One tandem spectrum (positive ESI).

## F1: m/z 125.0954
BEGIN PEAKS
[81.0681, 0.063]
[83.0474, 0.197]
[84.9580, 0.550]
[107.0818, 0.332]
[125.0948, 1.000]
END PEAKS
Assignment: Best ion formula, uncertain: C8H13O+. A better scan would help confirm this. tR 54 s.

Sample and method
Organism: Homo sapiens
Acquired on: maXis
Material: feces
Project: Danone fermentation study
